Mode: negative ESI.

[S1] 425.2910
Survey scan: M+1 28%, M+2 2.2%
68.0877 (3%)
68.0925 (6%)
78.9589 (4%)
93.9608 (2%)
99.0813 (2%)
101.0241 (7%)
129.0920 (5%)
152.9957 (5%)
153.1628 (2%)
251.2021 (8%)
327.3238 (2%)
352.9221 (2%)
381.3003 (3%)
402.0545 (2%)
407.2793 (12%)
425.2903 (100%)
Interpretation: C24H41O6-; most likely C24H42O6 as [M-H]-. No structure assigned. This scan alone may not settle the call. Retention time: 12.9 min. CE 30.
Annotated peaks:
99.0813 = C6H11O-
101.0241 = C4H5O3-
129.0920 = C7H13O2-
251.2021 = C16H27O2-
381.3003 = C23H41O4-
407.2793 = C24H39O5-
425.2903 = precursor

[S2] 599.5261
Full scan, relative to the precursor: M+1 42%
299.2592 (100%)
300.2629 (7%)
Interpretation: Tentative composition C36H71O6-. Retention time: 13.9 min. CE 30.
Annotated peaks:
299.2592 = C18H35O3-

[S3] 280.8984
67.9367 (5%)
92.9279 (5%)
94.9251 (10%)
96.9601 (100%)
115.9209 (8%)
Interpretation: Likely inorganic or metal-containing ion. The spectrum may be mixed. Retention time: 18.1 min. CE 30.

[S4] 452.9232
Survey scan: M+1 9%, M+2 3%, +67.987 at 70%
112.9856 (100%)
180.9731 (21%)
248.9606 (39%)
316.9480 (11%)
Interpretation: Likely inorganic or metal-containing ion. Retention time: 18.1 min. CE 30.

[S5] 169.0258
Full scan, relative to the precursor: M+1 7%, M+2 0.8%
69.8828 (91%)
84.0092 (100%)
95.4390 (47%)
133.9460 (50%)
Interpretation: Ion formula C6H5N2O4-; adduct and structure open. Much of the strong signal is not assigned to this ion. Retention time: 16.5 min. CE 30.

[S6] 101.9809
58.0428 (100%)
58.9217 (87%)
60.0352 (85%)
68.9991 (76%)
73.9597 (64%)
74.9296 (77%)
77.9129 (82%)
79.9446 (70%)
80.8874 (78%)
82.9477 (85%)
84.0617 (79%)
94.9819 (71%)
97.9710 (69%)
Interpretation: Likely inorganic or metal-containing ion. Retention time: 14.7 min. CE 30.

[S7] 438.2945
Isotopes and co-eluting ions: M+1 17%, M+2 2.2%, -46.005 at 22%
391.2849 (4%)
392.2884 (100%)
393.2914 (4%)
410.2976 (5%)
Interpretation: Ion formula C25H41O6-; adduct and structure open. What was isolated is the M+1 isotope of that ion. Retention time: 13.1 min. CE 30.

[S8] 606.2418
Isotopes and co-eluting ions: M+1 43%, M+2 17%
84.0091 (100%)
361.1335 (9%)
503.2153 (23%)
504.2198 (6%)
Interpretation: No formula scored well. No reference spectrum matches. Retention time: 14.9 min. CE 30.

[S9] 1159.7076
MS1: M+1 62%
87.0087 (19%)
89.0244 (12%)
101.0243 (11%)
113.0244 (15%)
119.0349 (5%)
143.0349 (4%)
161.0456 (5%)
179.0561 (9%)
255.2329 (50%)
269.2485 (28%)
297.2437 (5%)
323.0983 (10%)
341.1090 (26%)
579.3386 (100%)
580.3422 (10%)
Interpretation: No formula scored well. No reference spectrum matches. Retention time: 13.5 min. CE 30.

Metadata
MS platform: Thermo Scientific Q Exactive Plus
Accession: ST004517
